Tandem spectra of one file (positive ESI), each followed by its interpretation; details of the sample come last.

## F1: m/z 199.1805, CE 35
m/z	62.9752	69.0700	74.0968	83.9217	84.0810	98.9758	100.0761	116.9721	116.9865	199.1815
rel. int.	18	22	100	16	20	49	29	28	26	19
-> C11H23N2O+; most likely C11H22N2O as [M+H]+. No structure assigned. A better scan would help confirm this. The spectrum may be mixed. Retention 8.5 min.
Assigned peaks: m/z 199.1815 C11H23N2O+ precursor | m/z 100.0761 C5H10NO+ | m/z 84.0810 C5H10N+ | m/z 74.0968 C4H12N+ | m/z 69.0700 C5H9+
Candidates for C11H22N2O [M+H]+, with the chance of each: 0.23 3-cyclohexyl-1,1-diethylurea, CCN(CC)C(=O)NC1CCCCC1 | 0.77 something else

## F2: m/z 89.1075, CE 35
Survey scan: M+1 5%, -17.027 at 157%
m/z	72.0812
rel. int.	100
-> [M+H]+ of C4H12N2, probably Putrescine, NCCCCN. Class: Organonitrogen compounds. A better scan would help confirm this. Retention 8.2 min.
Assigned peaks: m/z 72.0812 C4H10N+
Candidates for C4H12N2 [M+H]+, with the chance of each: 0.89 Putrescine, NCCCCN | 0.11 something else

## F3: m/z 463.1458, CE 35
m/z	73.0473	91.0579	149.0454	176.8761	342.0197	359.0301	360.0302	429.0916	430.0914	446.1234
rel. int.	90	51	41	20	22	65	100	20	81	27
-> Reads as siloxane background ion. Retention 8.3 min.

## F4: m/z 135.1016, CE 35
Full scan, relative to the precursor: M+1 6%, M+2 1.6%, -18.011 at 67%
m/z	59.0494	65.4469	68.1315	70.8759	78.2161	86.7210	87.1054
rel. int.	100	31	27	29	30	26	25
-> Ion formula C6H15O3+; adduct and structure open. A better scan would help confirm this. Some main peaks are unassigned, so the spectrum may be mixed. Retention 8.4 min.

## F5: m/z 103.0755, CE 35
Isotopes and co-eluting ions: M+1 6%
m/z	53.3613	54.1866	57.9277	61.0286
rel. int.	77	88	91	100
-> Ion formula C5H11O2+; adduct and structure open. A better scan would help confirm this. Some main peaks are unassigned, so the spectrum may be mixed. Retention 8.3 min.

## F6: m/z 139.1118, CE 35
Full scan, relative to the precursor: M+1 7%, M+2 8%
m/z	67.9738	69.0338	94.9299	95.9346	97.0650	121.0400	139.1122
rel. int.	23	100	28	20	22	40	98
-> C9H15O+; most likely C9H14O as [M+H]+. No structure assigned. A better scan would help confirm this. Retention 8.3 min.
Assigned peaks: m/z 139.1122 C9H15O+ precursor | m/z 97.0650 C6H9O+ | m/z 69.0338 C4H5O+
Candidates for C9H14O [M+H]+, with the chance of each: 0.27 Isophorone, CC1=CC(=O)CC(C)(C)C1 | 0.08 nona-2,8-dien-4-one, C=CCCCC(=O)C=CC | 0.08 2-pentylfuran, CCCCCc1ccco1 | 0.57 something else

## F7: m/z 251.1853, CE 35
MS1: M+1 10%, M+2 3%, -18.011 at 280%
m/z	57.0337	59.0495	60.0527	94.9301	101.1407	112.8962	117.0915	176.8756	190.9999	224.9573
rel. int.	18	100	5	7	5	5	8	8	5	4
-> [M+H]+ of C12H26O5; best candidate, uncertain: Tetrapropylene glycol, CC(O)COC(C)COC(C)COC(C)CO. Class: Organooxygen compounds. Retention 8.3 min.
Assigned peaks: m/z 117.0915 C6H13O2+ | m/z 59.0495 C3H7O+ | m/z 57.0337 C3H5O+
Candidates for C12H26O5 [M+H]+, with the chance of each: 0.52 Tetrapropylene glycol, CC(O)COC(C)COC(C)COC(C)CO | 0.06 CC(O)COC(C)COCC(C)OCC(C)O | 0.05 1-[2-[2-(2-hydroxypropoxy)propoxy]propoxy]propan-2-ol, CC(O)COCC(C)OCC(C)OCC(C)O | 0.05 CC(O)COCC(C)OC(C)COCC(C)O | 0.05 3-[3-[3-(3-hydroxypropoxy)propoxy]propoxy]propan-1-ol, OCCCOCCCOCCCOCCCO | 0.27 something else

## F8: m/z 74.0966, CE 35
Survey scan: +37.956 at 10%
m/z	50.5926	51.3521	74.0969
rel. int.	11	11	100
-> Ion formula C4H12N+; adduct and structure open. A better scan would help confirm this. Retention 8.3 min.

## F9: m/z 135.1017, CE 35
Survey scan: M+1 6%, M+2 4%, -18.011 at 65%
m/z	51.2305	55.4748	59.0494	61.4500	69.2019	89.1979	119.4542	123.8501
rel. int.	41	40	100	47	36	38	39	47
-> Ion formula C6H15O3+; adduct and structure open. A better scan would help confirm this. Some main peaks are unassigned, so the spectrum may be mixed. Retention 8.2 min.

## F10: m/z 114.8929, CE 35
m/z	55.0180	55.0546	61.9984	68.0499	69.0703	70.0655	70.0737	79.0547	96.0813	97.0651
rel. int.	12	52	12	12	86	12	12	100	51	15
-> Unknown. The spectrum may be mixed. Retention 8.2 min.

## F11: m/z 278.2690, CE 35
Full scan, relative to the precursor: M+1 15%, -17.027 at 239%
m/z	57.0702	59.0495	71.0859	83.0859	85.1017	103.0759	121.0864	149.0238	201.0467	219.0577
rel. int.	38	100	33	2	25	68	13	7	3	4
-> [M+NH4]+ of C15H32O3; a weak lead is 1-[2-(2-methoxyethoxy)ethoxy]decane, CCCCCCCCCCOCCOCCOC or something close to it. Class: Organooxygen compounds. Retention 8.3 min.
Assigned peaks: m/z 121.0864 C5H13O3+ | m/z 103.0759 C5H11O2+ | m/z 85.1017 C6H13+ | m/z 71.0859 C5H11+ | m/z 59.0495 C3H7O+ | m/z 57.0702 C4H9+
Candidates for C15H32O3 [M+NH4]+, with the chance of each: 0.52 1-[2-(2-methoxyethoxy)ethoxy]decane, CCCCCCCCCCOCCOCCOC | 0.04 2-(1-decoxypropan-2-yloxy)ethanol, CCCCCCCCCCOCC(C)OCCO | 0.44 something else

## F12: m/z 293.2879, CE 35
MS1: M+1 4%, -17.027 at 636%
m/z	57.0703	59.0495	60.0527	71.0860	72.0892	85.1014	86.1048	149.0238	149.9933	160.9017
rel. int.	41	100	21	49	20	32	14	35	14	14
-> C16H38NO3+; most likely C16H34O3 as [M+NH4]+. No structure assigned. What was isolated is the M+1 isotope of that ion. Retention 8.5 min.

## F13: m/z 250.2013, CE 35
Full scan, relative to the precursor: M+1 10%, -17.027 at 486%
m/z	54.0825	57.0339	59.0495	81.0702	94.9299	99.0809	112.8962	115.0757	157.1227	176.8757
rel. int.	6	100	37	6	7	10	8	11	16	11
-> Best ion formula, uncertain: C12H28NO4+. Retention 8.4 min.
Assigned peaks: m/z 157.1227 C9H17O2+ | m/z 115.0757 C6H11O2+ | m/z 99.0809 C6H11O+ | m/z 81.0702 C6H9+ | m/z 59.0495 C3H7O+ | m/z 57.0339 C3H5O+
Candidates for C12H24O4 [M+NH4]+, with the chance of each: 0.31 C=CCOCC(C)OCC(C)OCC(C)O | 0.05 2-[2-(2-prop-2-enoxypropoxy)propoxy]propan-1-ol, C=CCOC(C)COC(C)COC(C)CO | 0.64 something else

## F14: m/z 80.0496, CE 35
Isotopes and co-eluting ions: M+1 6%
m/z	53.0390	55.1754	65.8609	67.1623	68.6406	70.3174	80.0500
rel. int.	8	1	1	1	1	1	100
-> Ion formula C5H6N+; adduct and structure open. A better scan would help confirm this. Retention 8.4 min.
Assigned peaks: m/z 80.0500 C5H6N+ precursor | m/z 53.0390 C4H5+

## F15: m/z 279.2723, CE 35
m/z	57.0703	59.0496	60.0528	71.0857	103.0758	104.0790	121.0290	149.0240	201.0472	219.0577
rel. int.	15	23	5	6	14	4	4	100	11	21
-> Ion formula C15H36NO3+; adduct and structure open. What was isolated is the M+1 isotope of that ion. The spectrum may be mixed. Retention 8.5 min.

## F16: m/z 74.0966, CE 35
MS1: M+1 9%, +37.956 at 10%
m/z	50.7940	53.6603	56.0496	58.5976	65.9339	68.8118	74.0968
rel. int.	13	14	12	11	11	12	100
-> Ion formula C4H12N+; adduct and structure open. A better scan would help confirm this. Retention 8.4 min.

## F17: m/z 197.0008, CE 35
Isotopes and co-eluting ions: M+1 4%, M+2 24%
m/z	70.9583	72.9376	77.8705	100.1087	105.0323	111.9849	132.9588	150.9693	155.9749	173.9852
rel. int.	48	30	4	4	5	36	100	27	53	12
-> Reads as inorganic or metal-containing ion. Retention 8.4 min.

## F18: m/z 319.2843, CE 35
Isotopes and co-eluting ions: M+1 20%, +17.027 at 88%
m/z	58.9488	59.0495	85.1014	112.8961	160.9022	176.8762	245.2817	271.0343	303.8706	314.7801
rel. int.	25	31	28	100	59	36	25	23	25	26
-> Best ion formula, uncertain: C18H39O4+. This ion alone may not settle the call. Some main peaks are unassigned, so the spectrum may be mixed. Retention 8.5 min.

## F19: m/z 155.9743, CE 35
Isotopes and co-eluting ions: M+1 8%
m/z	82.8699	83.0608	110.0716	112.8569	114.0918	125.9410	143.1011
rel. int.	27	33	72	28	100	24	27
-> No annotation. Retention 8.4 min.

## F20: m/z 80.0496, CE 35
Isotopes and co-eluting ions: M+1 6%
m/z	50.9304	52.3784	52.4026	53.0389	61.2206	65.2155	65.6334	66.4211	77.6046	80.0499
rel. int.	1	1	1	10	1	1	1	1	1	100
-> Ion formula C5H6N+; adduct and structure open. A better scan would help confirm this. Retention 8.3 min.
Assigned peaks: m/z 80.0499 C5H6N+ precursor | m/z 53.0389 C4H5+

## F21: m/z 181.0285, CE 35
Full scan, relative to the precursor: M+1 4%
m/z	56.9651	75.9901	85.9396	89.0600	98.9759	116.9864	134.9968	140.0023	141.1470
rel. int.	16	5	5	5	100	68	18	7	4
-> Reads as inorganic or metal-containing ion. Retention 8.4 min.

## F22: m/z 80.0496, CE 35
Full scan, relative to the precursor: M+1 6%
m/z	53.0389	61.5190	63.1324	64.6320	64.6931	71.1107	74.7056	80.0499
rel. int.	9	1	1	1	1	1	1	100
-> Ion formula C5H6N+; adduct and structure open. A better scan would help confirm this. Retention 8.5 min.
Assigned peaks: m/z 80.0499 C5H6N+ precursor | m/z 53.0389 C4H5+

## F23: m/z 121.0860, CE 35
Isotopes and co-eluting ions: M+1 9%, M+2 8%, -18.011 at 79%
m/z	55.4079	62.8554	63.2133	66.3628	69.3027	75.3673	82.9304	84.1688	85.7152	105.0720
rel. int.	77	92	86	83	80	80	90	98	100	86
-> Best ion formula, uncertain: C5H13O3+. A better scan would help confirm this. Some main peaks are unassigned, so the spectrum may be mixed. Retention 8.2 min.

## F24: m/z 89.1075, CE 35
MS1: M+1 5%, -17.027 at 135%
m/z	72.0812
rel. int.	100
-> [M+H]+ of C4H12N2, probably Putrescine, NCCCCN. Class: Organonitrogen compounds. A better scan would help confirm this. Retention 8.4 min.
Assigned peaks: m/z 72.0812 C4H10N+
Candidates for C4H12N2 [M+H]+, with the chance of each: 0.83 Putrescine, NCCCCN | 0.17 something else

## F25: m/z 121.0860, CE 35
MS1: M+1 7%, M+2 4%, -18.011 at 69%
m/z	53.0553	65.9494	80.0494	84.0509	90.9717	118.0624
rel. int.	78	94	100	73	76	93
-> Best ion formula, uncertain: C5H13O3+. A better scan would help confirm this. Some main peaks are unassigned, so the spectrum may be mixed. Retention 8.4 min.

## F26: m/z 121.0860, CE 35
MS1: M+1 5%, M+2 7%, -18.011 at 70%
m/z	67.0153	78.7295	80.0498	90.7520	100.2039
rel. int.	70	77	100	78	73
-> Best ion formula, uncertain: C5H13O3+. A better scan would help confirm this. Some main peaks are unassigned, so the spectrum may be mixed. Retention 8.3 min.

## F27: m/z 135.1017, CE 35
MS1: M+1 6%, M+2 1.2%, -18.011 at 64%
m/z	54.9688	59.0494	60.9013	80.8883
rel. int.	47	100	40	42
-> C6H15O3+; most likely C6H14O3 as [M+H]+. No structure assigned. Some main peaks are unassigned, so the spectrum may be mixed. Retention 8.3 min.

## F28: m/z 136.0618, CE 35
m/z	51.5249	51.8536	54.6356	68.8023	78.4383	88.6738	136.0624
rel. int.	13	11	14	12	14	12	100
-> Ion formula C5H6N5+; adduct and structure open. A better scan would help confirm this. Retention 8.3 min.

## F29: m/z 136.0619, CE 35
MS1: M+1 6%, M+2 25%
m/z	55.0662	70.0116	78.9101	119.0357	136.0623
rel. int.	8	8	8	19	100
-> Ion formula C5H6N5+; adduct and structure open. Retention 8.2 min.

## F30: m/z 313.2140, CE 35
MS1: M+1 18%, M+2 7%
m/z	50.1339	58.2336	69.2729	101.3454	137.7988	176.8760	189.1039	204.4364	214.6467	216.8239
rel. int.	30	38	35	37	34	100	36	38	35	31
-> Ion formula C16H34KO3+; adduct and structure open. This ion alone may not settle the call. Some main peaks are unassigned, so the spectrum may be mixed. Retention 8.3 min.

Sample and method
Sample origin: Vibrio cholerae
MS platform: Thermo Fusion Orbitrap
Study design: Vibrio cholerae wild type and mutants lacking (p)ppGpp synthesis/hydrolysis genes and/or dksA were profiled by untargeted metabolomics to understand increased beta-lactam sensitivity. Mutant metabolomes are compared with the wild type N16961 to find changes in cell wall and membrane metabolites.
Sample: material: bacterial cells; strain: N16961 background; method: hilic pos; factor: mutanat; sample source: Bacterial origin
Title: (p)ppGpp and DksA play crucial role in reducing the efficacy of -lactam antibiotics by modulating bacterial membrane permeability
